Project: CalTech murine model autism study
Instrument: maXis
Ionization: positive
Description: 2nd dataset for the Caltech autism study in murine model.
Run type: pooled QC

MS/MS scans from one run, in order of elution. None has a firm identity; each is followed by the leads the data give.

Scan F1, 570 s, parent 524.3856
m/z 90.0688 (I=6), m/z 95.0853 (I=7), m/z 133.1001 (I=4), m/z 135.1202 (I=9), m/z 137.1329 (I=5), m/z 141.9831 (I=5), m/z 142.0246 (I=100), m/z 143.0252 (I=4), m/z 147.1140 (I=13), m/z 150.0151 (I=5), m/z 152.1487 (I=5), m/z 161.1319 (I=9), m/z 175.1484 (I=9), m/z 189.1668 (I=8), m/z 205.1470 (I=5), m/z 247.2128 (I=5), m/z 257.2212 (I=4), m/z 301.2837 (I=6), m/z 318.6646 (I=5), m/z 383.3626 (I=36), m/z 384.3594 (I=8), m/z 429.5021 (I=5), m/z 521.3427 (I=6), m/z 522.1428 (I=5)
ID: Tentative composition C30H55NO4P+.

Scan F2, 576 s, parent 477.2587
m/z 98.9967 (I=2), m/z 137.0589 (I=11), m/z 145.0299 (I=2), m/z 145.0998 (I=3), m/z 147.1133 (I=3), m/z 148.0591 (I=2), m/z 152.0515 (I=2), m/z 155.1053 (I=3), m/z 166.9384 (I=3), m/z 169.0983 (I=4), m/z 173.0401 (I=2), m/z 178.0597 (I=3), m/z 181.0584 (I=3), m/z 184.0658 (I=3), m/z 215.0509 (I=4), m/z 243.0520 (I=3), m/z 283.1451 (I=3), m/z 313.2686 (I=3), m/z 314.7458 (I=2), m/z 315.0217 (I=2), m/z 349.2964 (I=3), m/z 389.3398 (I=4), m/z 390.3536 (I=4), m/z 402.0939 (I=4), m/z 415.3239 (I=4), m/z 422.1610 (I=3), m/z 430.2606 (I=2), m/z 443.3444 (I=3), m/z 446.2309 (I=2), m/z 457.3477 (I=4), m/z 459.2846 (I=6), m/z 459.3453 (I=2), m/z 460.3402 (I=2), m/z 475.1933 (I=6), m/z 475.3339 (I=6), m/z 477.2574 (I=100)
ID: Fragments with one fitting formula: 145.0998 C11H13+.

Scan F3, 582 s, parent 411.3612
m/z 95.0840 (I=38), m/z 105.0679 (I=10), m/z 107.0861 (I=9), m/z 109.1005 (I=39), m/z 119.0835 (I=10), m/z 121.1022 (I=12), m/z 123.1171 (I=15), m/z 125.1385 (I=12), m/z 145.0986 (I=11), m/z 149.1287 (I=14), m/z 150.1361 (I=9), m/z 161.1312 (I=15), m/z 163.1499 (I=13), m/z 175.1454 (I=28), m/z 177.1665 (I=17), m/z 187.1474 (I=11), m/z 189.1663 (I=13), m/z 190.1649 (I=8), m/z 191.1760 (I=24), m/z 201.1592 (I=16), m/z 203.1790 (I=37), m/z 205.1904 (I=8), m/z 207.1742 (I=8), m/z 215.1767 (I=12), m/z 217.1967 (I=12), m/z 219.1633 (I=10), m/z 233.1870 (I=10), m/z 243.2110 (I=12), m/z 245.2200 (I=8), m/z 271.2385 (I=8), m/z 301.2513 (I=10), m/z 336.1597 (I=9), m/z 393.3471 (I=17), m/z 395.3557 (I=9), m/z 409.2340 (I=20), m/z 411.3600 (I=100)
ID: Composition C29H47O+; not identified further.

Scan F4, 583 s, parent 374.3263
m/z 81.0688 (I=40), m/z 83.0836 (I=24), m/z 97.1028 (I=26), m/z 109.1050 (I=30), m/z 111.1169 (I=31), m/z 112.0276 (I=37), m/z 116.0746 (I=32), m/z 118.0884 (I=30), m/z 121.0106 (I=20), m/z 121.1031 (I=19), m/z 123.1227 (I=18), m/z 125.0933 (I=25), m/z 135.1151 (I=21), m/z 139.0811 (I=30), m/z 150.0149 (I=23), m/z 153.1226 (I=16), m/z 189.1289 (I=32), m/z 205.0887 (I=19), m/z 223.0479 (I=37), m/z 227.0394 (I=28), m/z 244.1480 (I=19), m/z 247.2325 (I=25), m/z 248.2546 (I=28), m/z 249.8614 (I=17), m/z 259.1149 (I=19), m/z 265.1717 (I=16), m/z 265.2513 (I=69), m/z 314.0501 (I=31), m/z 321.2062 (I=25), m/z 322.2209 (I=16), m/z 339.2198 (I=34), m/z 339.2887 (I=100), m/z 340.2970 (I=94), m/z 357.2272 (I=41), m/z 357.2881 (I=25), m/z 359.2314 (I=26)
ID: Tentatively the lipid MG 18:1 (C21H40O4, [M+NH4]+). Much of the strong signal is not assigned to this ion.

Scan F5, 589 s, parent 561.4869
m/z 83.0851 (I=14) <C6H11+>, m/z 97.1006 (I=28) <C7H13+>, m/z 98.1052 (I=9), m/z 109.0988 (I=11), m/z 111.1166 (I=14) <C8H15+>, m/z 121.1001 (I=18) <C9H13+>, m/z 123.1152 (I=10), m/z 125.1301 (I=13), m/z 133.1017 (I=11), m/z 135.1182 (I=10), m/z 137.1317 (I=10) <C10H17+>, m/z 139.1456 (I=12), m/z 147.1153 (I=19) <C11H15+>, m/z 149.1336 (I=11), m/z 151.1116 (I=10) <C10H15O+>, m/z 151.1467 (I=9) <C11H19+>, m/z 161.1320 (I=15) <C12H17+>, m/z 163.1477 (I=9) <C12H19+>, m/z 165.1300 (I=7), m/z 171.1367 (I=10) <C10H19O2+>, m/z 179.1429 (I=13) <C12H19O+>, m/z 181.1559 (I=11), m/z 189.1644 (I=7), m/z 193.1570 (I=13) <C13H21O+>, m/z 197.1520 (I=10) <C12H21O2+>, m/z 199.1654 (I=10), m/z 245.2242 (I=41) <C18H29+>, m/z 263.2375 (I=100), m/z 264.2380 (I=15), m/z 281.2463 (I=36) <C18H33O2+>, m/z 293.2488 (I=7), m/z 525.4739 (I=9), m/z 543.4765 (I=15) <C36H63O3+ loss of H2O>, m/z 544.4835 (I=10) <C36H64O3+•>, m/z 559.3796 (I=13), m/z 561.4880 (I=72) <precursor>
ID: Composition C36H65O4+; not identified further. Likely class: Fatty Acyls.

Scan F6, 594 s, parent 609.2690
m/z 142.8301 (I=7), m/z 148.0636 (I=4), m/z 172.1103 (I=4) <C12H14N+>, m/z 226.1053 (I=4), m/z 240.9201 (I=4), m/z 262.2094 (I=4), m/z 277.0939 (I=4) <C14H15NO5+•>, m/z 293.2187 (I=6), m/z 333.8880 (I=4), m/z 361.1540 (I=4) <C22H21N2O3+>, m/z 404.2081 (I=4) <C25H28N2O3+•>, m/z 408.2314 (I=5) <C29H30NO+>, m/z 410.7396 (I=5), m/z 421.2383 (I=13), m/z 433.1552 (I=5) <C33H21O+>, m/z 449.1965 (I=4), m/z 459.2110 (I=6) <C27H29N3O4+•>, m/z 475.2075 (I=4), m/z 477.2230 (I=14), m/z 505.2553 (I=6), m/z 515.2499 (I=7) <C31H35N2O5+ loss of C4H2N2O>, m/z 521.2487 (I=5), m/z 531.2368 (I=13) <C33H31N4O3+ loss of C2H6O3>, m/z 532.2604 (I=4), m/z 550.2686 (I=4) <C34H36N3O4+ loss of CHNO2>, m/z 559.2253 (I=4), m/z 560.2406 (I=4) <C34H32N4O4+•>, m/z 577.2128 (I=5), m/z 591.2562 (I=8) <C35H35N4O5+ loss of H2O>, m/z 592.2592 (I=11), m/z 593.3024 (I=5), m/z 606.3657 (I=5), m/z 607.3132 (I=4), m/z 607.3948 (I=4), m/z 607.4178 (I=5), m/z 609.2685 (I=100) <precursor>
ID: Tentative composition C35H37N4O6+. Likely class: Tetrapyrroles and derivatives.

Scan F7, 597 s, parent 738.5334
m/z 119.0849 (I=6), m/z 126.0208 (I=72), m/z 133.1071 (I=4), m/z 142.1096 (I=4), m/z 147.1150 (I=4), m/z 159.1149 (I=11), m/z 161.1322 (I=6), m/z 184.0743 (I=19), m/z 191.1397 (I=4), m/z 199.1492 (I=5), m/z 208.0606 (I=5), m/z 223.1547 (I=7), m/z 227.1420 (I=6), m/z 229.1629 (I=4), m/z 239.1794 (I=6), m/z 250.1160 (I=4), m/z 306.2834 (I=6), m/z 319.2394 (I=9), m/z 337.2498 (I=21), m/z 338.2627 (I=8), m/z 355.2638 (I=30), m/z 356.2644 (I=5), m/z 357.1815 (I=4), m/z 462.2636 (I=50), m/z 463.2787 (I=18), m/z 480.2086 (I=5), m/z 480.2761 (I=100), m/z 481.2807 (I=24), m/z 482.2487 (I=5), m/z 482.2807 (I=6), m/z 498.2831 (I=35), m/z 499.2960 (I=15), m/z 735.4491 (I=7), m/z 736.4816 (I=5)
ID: Fragments with one fitting formula: 161.1322 C12H17+, 119.0849 C9H11+.

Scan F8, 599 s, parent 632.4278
m/z 137.0564 (I=6), m/z 198.0526 (I=11) <C5H13NO5P+>, m/z 216.0615 (I=100) <C5H15NO6P+>, m/z 217.0692 (I=4), m/z 632.4299 (I=15) <precursor>
ID: Tentative composition C33H63NO8P+. This ion alone may not settle the call.
